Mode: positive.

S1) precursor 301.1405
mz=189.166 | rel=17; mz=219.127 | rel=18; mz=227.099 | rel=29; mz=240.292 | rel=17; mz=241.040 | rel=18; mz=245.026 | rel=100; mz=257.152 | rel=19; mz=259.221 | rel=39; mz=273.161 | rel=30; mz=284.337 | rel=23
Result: Tentative composition C16H22NaO4+. This scan alone may not settle the call. Much of the strong signal is not assigned to this ion. RT 25.1 min.

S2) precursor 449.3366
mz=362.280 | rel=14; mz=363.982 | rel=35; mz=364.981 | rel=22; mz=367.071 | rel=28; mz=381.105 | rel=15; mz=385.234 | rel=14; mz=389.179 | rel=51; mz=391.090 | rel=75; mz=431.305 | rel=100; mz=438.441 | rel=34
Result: Tentative composition C26H45N2O4+. Much of the strong signal is not assigned to this ion. RT 25.4 min.

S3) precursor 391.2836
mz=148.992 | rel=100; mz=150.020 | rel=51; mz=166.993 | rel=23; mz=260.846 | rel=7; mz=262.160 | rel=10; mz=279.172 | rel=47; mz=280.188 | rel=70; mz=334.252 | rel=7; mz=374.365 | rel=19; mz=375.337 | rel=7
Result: Composition C24H39O4+; not identified further. This scan alone may not settle the call. Much of the strong signal is not assigned to this ion. RT 25.7 min.

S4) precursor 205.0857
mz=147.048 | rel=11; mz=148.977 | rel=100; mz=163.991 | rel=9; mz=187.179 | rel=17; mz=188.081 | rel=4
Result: Tentative composition C12H13O3+. This scan alone may not settle the call. Much of the strong signal is not assigned to this ion. RT 25.8 min.

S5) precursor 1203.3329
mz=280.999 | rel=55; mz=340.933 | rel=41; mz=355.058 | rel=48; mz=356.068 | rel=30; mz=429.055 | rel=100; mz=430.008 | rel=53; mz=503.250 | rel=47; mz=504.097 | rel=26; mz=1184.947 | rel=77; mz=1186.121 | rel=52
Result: Likely siloxane background ion. This scan alone may not settle the call. RT 25.9 min.

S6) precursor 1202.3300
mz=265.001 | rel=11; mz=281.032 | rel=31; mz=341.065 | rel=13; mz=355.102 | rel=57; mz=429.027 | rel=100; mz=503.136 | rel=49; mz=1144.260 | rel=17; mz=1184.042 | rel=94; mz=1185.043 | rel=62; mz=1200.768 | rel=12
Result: Likely siloxane background ion. This scan alone may not settle the call. RT 25.9 min.

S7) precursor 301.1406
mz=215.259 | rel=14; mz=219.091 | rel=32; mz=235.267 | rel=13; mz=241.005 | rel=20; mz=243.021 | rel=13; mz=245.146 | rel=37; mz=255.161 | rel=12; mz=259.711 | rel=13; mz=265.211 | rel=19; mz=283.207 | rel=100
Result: Tentative composition C16H22NaO4+. This scan alone may not settle the call. Much of the strong signal is not assigned to this ion. RT 25.9 min.

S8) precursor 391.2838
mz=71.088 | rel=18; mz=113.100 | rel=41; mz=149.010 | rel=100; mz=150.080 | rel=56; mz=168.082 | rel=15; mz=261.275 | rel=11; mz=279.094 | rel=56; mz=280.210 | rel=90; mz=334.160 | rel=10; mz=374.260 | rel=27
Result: Tentative composition C24H39O4+. This scan alone may not settle the call. Much of the strong signal is not assigned to this ion. RT 26.1 min.

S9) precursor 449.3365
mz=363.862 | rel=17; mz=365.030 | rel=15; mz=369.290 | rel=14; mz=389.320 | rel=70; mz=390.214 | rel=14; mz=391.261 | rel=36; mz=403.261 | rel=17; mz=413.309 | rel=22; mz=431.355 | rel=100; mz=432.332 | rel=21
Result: Tentative composition C26H45N2O4+. Much of the strong signal is not assigned to this ion. RT 26.2 min.

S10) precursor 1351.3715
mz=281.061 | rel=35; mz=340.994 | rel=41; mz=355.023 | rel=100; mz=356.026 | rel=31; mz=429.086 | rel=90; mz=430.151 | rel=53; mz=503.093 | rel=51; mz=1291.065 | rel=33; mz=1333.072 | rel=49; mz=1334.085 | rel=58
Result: Likely siloxane background ion. This scan alone may not settle the call. RT 26.5 min.

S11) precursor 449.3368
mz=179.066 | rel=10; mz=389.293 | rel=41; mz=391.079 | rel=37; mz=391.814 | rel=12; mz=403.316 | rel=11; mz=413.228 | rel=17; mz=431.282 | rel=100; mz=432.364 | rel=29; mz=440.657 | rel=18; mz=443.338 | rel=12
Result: Tentative composition C26H45N2O4+. This scan alone may not settle the call. Much of the strong signal is not assigned to this ion. RT 26.6 min.

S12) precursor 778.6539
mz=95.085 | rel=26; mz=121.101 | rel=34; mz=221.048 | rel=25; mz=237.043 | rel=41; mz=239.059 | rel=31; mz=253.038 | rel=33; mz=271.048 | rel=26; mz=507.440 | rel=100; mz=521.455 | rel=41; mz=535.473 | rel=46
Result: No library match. Formula: undetermined. By mass alone: 121.101 C9H13+, 95.085 C7H11+. RT 26.6 min.

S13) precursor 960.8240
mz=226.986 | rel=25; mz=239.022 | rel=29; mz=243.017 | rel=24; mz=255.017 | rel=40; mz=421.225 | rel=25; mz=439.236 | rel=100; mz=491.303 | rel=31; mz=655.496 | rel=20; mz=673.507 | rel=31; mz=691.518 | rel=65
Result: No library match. Formula: undetermined. RT 26.6 min.

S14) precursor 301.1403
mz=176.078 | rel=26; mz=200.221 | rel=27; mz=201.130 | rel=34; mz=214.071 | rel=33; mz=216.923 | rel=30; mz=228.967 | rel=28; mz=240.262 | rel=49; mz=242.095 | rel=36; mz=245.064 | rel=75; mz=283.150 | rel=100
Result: Composition C16H22NaO4+; not identified further. This ion alone may not settle the call. Much of the strong signal is not assigned to this ion. RT 26.9 min.

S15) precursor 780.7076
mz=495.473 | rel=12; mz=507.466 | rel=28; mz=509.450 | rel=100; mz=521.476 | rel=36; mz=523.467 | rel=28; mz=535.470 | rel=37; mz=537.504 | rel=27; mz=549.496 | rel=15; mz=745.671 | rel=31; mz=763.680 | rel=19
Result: Composition C48H94NO6+; not identified further. RT 27.1 min.

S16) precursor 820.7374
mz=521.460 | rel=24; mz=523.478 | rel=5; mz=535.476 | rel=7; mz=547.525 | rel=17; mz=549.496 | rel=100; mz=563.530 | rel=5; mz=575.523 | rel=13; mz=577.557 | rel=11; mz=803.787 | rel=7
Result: Composition C51H98NO6+; not identified further. This scan alone may not settle the call. RT 27.2 min.

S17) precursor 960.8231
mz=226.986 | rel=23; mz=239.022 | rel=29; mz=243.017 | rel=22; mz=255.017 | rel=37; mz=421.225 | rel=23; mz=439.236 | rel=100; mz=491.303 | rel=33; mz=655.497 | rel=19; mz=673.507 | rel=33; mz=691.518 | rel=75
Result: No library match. Formula: undetermined. RT 27.3 min.

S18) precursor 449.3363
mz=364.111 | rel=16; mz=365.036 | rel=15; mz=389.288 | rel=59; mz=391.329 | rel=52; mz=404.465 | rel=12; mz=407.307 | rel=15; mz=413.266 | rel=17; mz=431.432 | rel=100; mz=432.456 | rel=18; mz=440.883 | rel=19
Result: Tentative composition C26H45N2O4+. This scan alone may not settle the call. Much of the strong signal is not assigned to this ion. RT 27.4 min.

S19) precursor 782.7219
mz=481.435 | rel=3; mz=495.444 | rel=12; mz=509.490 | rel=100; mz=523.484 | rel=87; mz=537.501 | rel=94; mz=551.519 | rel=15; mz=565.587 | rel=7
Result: Tentative composition C48H96NO6+. This scan alone may not settle the call. RT 27.5 min.

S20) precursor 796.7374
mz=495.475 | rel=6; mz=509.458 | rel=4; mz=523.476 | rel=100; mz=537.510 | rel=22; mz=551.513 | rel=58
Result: Tentative composition C49H98NO6+. This scan alone may not settle the call. RT 27.7 min.

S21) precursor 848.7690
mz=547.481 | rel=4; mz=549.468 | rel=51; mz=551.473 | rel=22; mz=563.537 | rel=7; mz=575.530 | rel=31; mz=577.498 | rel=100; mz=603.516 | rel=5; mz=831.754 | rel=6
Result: Tentative composition C53H102NO6+. Much of the strong signal is not assigned to this ion. RT 27.8 min.

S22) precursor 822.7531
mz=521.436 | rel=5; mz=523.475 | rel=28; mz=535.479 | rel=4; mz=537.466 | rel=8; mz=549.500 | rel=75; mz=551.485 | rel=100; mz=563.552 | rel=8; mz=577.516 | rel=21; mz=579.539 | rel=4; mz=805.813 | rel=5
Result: Composition C51H100NO6+; not identified further. This scan alone may not settle the call. RT 27.9 min.

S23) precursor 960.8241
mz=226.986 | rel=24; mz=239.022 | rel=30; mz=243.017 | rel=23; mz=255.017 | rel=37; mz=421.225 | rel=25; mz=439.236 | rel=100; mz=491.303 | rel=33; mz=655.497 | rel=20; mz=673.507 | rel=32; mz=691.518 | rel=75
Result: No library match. Formula: undetermined. RT 28.0 min.

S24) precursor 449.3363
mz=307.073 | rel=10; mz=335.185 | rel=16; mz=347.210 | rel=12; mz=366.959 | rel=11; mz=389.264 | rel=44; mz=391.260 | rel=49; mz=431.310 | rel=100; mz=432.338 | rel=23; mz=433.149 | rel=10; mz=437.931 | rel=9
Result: Tentative composition C26H45N2O4+. This scan alone may not settle the call. Much of the strong signal is not assigned to this ion. RT 28.3 min.

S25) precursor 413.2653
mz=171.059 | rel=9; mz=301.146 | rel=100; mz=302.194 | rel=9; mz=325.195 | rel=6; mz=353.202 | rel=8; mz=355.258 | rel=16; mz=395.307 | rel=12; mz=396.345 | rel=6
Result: Tentative composition C24H38NaO4+. Much of the strong signal is not assigned to this ion. RT 28.4 min.

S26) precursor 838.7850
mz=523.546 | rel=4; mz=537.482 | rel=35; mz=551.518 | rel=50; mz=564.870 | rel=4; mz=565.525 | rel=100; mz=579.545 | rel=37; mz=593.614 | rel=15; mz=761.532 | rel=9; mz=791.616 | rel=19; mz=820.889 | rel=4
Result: Composition C52H104NO6+; not identified further. RT 28.5 min.

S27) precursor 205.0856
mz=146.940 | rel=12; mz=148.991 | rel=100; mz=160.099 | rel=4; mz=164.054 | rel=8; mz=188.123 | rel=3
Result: Composition C12H13O3+; not identified further. This scan alone may not settle the call. Much of the strong signal is not assigned to this ion. RT 28.5 min.

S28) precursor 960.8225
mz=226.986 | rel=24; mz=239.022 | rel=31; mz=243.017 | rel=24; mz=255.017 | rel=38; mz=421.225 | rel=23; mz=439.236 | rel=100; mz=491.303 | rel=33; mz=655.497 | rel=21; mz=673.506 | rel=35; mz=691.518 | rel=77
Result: Tentative composition C57H111NNaO8+. This ion alone may not settle the call. RT 28.6 min.

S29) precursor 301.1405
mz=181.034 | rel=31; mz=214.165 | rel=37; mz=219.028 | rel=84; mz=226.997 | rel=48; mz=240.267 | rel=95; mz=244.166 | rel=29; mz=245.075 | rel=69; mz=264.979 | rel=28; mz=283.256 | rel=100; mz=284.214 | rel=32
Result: Tentative composition C16H22NaO4+. Much of the strong signal is not assigned to this ion. RT 28.8 min.

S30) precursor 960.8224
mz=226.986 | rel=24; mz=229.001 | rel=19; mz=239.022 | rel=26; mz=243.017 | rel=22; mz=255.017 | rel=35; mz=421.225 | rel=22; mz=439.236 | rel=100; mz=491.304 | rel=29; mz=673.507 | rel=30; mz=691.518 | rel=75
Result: Tentative composition C57H111NNaO8+. This ion alone may not settle the call. RT 29.0 min.

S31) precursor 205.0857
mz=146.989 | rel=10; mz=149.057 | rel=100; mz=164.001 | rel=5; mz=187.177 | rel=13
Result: Tentative composition C12H13O3+. This scan alone may not settle the call. Much of the strong signal is not assigned to this ion. RT 29.4 min.

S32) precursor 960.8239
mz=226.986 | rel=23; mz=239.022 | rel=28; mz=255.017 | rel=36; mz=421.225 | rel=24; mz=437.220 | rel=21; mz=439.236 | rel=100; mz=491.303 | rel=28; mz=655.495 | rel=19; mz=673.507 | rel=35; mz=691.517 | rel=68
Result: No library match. Formula: undetermined. RT 29.6 min.

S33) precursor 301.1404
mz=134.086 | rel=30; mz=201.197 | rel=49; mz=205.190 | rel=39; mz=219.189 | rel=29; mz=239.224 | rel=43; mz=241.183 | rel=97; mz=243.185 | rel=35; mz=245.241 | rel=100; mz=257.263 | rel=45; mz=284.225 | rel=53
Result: Tentative composition C16H22NaO4+. This scan alone may not settle the call. Much of the strong signal is not assigned to this ion. RT 29.7 min.

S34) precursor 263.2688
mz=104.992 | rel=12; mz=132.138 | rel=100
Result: Tentative composition C14H35N2O2+. RT 29.7 min.
Peak formulas, by exact mass: 132.138: C7H18NO+

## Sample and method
Instrument: LTQ Velos ETD
Sample: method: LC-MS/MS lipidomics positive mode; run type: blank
Data set: Undiagnosed Disease Network Study Results, Plasma lipidomics and metabolomics
Keywords: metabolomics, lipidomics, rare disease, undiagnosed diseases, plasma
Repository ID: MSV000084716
